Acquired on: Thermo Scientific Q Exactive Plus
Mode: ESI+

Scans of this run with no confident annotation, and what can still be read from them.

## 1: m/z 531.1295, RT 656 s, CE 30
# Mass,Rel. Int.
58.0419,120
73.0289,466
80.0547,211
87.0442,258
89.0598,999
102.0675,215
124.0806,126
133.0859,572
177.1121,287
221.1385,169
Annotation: Low-mass fragments fit 133.0859 C6H13O3+, 89.0598 C4H9O2+, 87.0442 C4H7O2+, 73.0289 C3H5O2+. Often a marker: 133.0859 (polyethylene glycol unit), 89.0598 (polyethylene glycol unit); isomers are possible. The spectrum may be mixed.

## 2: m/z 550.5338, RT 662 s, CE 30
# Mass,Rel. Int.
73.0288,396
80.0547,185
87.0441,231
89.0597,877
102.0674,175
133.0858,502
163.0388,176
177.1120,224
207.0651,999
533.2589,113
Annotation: Low-mass fragments fit 133.0858 C6H13O3+, 89.0597 C4H9O2+, 87.0441 C4H7O2+, 73.0288 C3H5O2+. Often a marker: 133.0858 (polyethylene glycol unit), 89.0597 (polyethylene glycol unit); isomers are possible. The spectrum may be mixed.

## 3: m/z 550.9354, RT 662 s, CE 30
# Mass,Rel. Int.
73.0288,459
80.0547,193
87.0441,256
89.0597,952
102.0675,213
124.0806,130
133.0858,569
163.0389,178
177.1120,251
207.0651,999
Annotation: Low-mass fragments fit 133.0858 C6H13O3+, 89.0597 C4H9O2+, 87.0441 C4H7O2+, 73.0288 C3H5O2+. Often a marker: 133.0858 (polyethylene glycol unit), 89.0597 (polyethylene glycol unit); isomers are possible. The spectrum may be mixed.

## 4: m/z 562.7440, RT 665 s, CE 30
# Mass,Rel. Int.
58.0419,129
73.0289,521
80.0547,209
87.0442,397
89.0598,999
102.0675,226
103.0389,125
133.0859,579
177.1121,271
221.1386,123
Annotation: Low-mass fragments fit 133.0859 C6H13O3+, 103.0389 C4H7O3+, 89.0598 C4H9O2+, 87.0442 C4H7O2+, 73.0289 C3H5O2+. Often a marker: 133.0859 (polyethylene glycol unit), 89.0598 (polyethylene glycol unit); isomers are possible. The spectrum may be mixed.

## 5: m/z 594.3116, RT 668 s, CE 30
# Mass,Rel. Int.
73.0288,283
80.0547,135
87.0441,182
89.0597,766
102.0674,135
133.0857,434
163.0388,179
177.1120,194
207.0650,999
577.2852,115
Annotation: Likely formula C27H44O13 ([M+NH4]+, ion C27H48NO13+). The spectrum may be mixed.
Annotated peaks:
m/z 73.0288 C3H5O2+
m/z 87.0441 C4H7O2+
m/z 89.0597 C4H9O2+
m/z 133.0857 C6H13O3+
m/z 163.0388 C9H7O3+
m/z 177.1120 C8H17O4+
m/z 207.0650 C11H11O4+
m/z 577.2852 C27H45O13+ (NH3 lost)

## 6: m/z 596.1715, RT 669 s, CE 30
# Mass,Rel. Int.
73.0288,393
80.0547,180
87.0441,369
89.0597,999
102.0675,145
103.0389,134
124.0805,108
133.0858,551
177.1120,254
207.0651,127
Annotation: Low-mass fragments fit 133.0858 C6H13O3+, 103.0389 C4H7O3+, 89.0597 C4H9O2+, 87.0441 C4H7O2+, 73.0288 C3H5O2+. Often a marker: 133.0858 (polyethylene glycol unit), 89.0597 (polyethylene glycol unit); isomers are possible. The spectrum may be mixed.

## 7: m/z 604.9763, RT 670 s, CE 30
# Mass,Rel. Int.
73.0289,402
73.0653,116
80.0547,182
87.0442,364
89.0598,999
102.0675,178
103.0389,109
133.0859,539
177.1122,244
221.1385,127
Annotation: Low-mass fragments fit 133.0859 C6H13O3+, 103.0389 C4H7O3+, 89.0598 C4H9O2+, 87.0442 C4H7O2+, 73.0653 C4H9O+, 73.0289 C3H5O2+. Often a marker: 133.0859 (polyethylene glycol unit), 89.0598 (polyethylene glycol unit); isomers are possible. The spectrum may be mixed.

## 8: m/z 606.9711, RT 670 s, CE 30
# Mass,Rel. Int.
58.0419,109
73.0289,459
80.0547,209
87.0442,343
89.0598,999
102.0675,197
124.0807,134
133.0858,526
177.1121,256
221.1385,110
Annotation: Low-mass fragments fit 133.0858 C6H13O3+, 89.0598 C4H9O2+, 87.0442 C4H7O2+, 73.0289 C3H5O2+. Often a marker: 133.0858 (polyethylene glycol unit), 89.0598 (polyethylene glycol unit); isomers are possible. The spectrum may be mixed.

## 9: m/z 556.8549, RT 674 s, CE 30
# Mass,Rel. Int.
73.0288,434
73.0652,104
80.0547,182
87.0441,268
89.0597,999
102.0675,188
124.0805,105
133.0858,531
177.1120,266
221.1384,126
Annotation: Low-mass fragments fit 133.0858 C6H13O3+, 89.0597 C4H9O2+, 87.0441 C4H7O2+, 73.0652 C4H9O+, 73.0288 C3H5O2+. Often a marker: 133.0858 (polyethylene glycol unit), 89.0597 (polyethylene glycol unit); isomers are possible. The spectrum may be mixed.

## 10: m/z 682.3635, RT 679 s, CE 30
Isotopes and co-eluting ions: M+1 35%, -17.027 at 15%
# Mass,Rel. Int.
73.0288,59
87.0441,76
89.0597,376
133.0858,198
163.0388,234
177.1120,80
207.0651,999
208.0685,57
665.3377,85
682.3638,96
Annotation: Low-mass fragments fit 133.0858 C6H13O3+, 89.0597 C4H9O2+, 87.0441 C4H7O2+, 73.0288 C3H5O2+. Often a marker: 133.0858 (polyethylene glycol unit), 89.0597 (polyethylene glycol unit); isomers are possible.

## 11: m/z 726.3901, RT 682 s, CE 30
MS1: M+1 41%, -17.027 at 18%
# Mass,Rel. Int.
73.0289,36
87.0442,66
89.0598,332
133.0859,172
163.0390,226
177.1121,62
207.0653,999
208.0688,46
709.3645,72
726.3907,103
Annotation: Low-mass fragments fit 133.0859 C6H13O3+, 89.0598 C4H9O2+, 87.0442 C4H7O2+. Often a marker: 133.0859 (polyethylene glycol unit), 89.0598 (polyethylene glycol unit); isomers are possible.

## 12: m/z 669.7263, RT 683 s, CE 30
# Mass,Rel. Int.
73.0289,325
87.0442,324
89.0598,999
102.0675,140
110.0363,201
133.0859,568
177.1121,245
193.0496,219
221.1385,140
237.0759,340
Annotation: Low-mass fragments fit 133.0859 C6H13O3+, 89.0598 C4H9O2+, 87.0442 C4H7O2+, 73.0289 C3H5O2+. Often a marker: 133.0859 (polyethylene glycol unit), 89.0598 (polyethylene glycol unit); isomers are possible. The spectrum may be mixed.

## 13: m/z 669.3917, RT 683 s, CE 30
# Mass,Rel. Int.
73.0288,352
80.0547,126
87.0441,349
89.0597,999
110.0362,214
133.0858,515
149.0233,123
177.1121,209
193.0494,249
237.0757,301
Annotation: Low-mass fragments fit 133.0858 C6H13O3+, 89.0597 C4H9O2+, 87.0441 C4H7O2+, 73.0288 C3H5O2+. Often a marker: 133.0858 (polyethylene glycol unit), 89.0597 (polyethylene glycol unit); isomers are possible. The spectrum may be mixed.

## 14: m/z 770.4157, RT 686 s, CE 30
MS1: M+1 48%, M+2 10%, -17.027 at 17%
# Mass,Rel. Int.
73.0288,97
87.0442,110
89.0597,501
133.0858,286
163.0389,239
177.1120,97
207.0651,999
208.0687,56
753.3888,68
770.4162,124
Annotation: Low-mass fragments fit 133.0858 C6H13O3+, 89.0597 C4H9O2+, 87.0442 C4H7O2+, 73.0288 C3H5O2+. Often a marker: 133.0858 (polyethylene glycol unit), 89.0597 (polyethylene glycol unit); isomers are possible.

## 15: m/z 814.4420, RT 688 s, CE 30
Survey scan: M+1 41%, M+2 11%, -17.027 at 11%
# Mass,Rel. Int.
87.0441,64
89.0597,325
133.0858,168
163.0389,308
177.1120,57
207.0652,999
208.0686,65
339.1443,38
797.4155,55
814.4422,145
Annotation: Low-mass fragments fit 133.0858 C6H13O3+, 89.0597 C4H9O2+, 87.0441 C4H7O2+. Often a marker: 133.0858 (polyethylene glycol unit), 89.0597 (polyethylene glycol unit); isomers are possible.

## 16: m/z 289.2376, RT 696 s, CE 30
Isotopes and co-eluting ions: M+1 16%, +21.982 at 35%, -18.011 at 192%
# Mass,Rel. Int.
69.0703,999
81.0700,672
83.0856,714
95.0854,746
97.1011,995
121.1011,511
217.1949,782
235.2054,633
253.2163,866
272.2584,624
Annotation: Likely formula C16H32O4 ([M+H]+, ion C16H33O4+).
Possible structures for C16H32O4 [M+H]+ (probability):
10,16-dihydroxyhexadecanoic acid, O=C(O)CCCCCCCCC(O)CCCCCCO: 0.13
9,16-dihydroxy-palmitic acid, O=C(O)CCCCCCCC(O)CCCCCCCO: 0.05
11,16-dihydroxyhexadecanoic acid, O=C(O)CCCCCCCCCC(O)CCCCCO: 0.03
other: 0.79
Annotated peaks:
m/z 69.0703 C5H9+
m/z 81.0700 C6H9+
m/z 83.0856 C6H11+
m/z 95.0854 C7H11+
m/z 97.1011 C7H13+
m/z 121.1011 C9H13+
m/z 217.1949 C16H25+ (H8O4 lost)
m/z 235.2054 C16H27O+ (3 H2O lost)
m/z 253.2163 C16H29O2+ (2 H2O lost)

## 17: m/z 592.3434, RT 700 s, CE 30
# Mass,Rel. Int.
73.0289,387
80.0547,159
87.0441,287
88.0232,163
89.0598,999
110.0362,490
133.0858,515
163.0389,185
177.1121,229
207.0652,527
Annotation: Low-mass fragments fit 133.0858 C6H13O3+, 89.0598 C4H9O2+, 87.0441 C4H7O2+, 73.0289 C3H5O2+. Often a marker: 133.0858 (polyethylene glycol unit), 89.0598 (polyethylene glycol unit); isomers are possible. The spectrum may be mixed.

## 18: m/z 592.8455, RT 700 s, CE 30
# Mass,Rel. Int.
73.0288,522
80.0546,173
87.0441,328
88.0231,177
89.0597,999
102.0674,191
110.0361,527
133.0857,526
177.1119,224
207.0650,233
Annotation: Low-mass fragments fit 133.0857 C6H13O3+, 89.0597 C4H9O2+, 87.0441 C4H7O2+, 73.0288 C3H5O2+. Often a marker: 133.0857 (polyethylene glycol unit), 89.0597 (polyethylene glycol unit); isomers are possible. The spectrum may be mixed.

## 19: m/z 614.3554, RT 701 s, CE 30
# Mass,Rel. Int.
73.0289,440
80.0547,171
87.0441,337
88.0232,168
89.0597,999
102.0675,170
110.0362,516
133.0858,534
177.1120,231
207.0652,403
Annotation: Low-mass fragments fit 133.0858 C6H13O3+, 89.0597 C4H9O2+, 87.0441 C4H7O2+, 73.0289 C3H5O2+. Often a marker: 133.0858 (polyethylene glycol unit), 89.0597 (polyethylene glycol unit); isomers are possible. Ranked ion formulas (unconfirmed): C31H52NO11+ (84% of fragment height). The spectrum may be mixed.

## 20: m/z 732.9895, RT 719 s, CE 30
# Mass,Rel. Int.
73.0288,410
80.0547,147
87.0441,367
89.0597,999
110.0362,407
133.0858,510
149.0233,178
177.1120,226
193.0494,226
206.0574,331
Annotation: Low-mass fragments fit 133.0858 C6H13O3+, 89.0597 C4H9O2+, 87.0441 C4H7O2+, 73.0288 C3H5O2+. Often a marker: 133.0858 (polyethylene glycol unit), 89.0597 (polyethylene glycol unit); isomers are possible.

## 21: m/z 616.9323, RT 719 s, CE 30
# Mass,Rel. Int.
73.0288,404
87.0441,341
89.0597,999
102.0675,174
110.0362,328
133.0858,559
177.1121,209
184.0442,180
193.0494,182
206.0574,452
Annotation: Low-mass fragments fit 133.0858 C6H13O3+, 89.0597 C4H9O2+, 87.0441 C4H7O2+, 73.0288 C3H5O2+. Often a marker: 133.0858 (polyethylene glycol unit), 89.0597 (polyethylene glycol unit); isomers are possible.

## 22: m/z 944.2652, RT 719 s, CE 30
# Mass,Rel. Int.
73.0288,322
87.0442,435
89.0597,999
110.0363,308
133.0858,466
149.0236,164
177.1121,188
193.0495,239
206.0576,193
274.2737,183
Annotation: Low-mass fragments fit 133.0858 C6H13O3+, 89.0597 C4H9O2+, 87.0442 C4H7O2+, 73.0288 C3H5O2+. Often a marker: 133.0858 (polyethylene glycol unit), 89.0597 (polyethylene glycol unit); isomers are possible.

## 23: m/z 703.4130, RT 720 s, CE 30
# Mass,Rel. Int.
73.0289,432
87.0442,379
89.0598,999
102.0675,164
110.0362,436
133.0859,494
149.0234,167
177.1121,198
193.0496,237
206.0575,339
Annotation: Low-mass fragments fit 133.0859 C6H13O3+, 89.0598 C4H9O2+, 87.0442 C4H7O2+, 73.0289 C3H5O2+. Often a marker: 133.0859 (polyethylene glycol unit), 89.0598 (polyethylene glycol unit); isomers are possible.

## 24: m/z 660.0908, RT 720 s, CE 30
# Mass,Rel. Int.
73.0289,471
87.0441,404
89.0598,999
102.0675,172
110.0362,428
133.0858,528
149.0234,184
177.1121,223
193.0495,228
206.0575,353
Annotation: Low-mass fragments fit 133.0858 C6H13O3+, 89.0598 C4H9O2+, 87.0441 C4H7O2+, 73.0289 C3H5O2+. Often a marker: 133.0858 (polyethylene glycol unit), 89.0598 (polyethylene glycol unit); isomers are possible.

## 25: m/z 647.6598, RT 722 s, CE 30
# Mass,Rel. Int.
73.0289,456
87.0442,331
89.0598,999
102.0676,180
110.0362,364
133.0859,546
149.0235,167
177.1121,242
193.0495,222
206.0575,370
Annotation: Low-mass fragments fit 133.0859 C6H13O3+, 89.0598 C4H9O2+, 87.0442 C4H7O2+, 73.0289 C3H5O2+. Often a marker: 133.0859 (polyethylene glycol unit), 89.0598 (polyethylene glycol unit); isomers are possible.

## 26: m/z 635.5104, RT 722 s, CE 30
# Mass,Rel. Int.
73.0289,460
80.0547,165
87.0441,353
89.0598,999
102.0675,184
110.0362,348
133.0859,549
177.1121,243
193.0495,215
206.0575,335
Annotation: Low-mass fragments fit 133.0859 C6H13O3+, 89.0598 C4H9O2+, 87.0441 C4H7O2+, 73.0289 C3H5O2+. Often a marker: 133.0859 (polyethylene glycol unit), 89.0598 (polyethylene glycol unit); isomers are possible. Ranked ion formulas (unconfirmed): C35H71O9+ (85% of fragment height).

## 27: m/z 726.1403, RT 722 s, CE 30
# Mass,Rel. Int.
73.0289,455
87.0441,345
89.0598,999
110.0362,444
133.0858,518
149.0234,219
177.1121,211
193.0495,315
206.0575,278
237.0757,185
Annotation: Low-mass fragments fit 133.0858 C6H13O3+, 89.0598 C4H9O2+, 87.0441 C4H7O2+, 73.0289 C3H5O2+. Often a marker: 133.0858 (polyethylene glycol unit), 89.0598 (polyethylene glycol unit); isomers are possible.

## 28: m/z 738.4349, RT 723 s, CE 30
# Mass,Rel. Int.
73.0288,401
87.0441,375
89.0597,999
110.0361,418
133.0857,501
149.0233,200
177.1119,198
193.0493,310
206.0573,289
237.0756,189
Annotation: Low-mass fragments fit 133.0857 C6H13O3+, 89.0597 C4H9O2+, 87.0441 C4H7O2+, 73.0288 C3H5O2+. Often a marker: 133.0857 (polyethylene glycol unit), 89.0597 (polyethylene glycol unit); isomers are possible. The spectrum may be mixed.

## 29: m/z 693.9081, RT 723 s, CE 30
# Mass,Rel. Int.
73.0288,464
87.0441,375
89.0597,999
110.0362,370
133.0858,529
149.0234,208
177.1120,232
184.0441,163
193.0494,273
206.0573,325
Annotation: Low-mass fragments fit 133.0858 C6H13O3+, 89.0597 C4H9O2+, 87.0441 C4H7O2+, 73.0288 C3H5O2+. Often a marker: 133.0858 (polyethylene glycol unit), 89.0597 (polyethylene glycol unit); isomers are possible.

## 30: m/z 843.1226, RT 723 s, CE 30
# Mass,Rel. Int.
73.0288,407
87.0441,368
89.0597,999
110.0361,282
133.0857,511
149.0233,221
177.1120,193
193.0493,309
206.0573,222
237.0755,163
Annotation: Low-mass fragments fit 133.0857 C6H13O3+, 89.0597 C4H9O2+, 87.0441 C4H7O2+, 73.0288 C3H5O2+. Often a marker: 133.0857 (polyethylene glycol unit), 89.0597 (polyethylene glycol unit); isomers are possible.
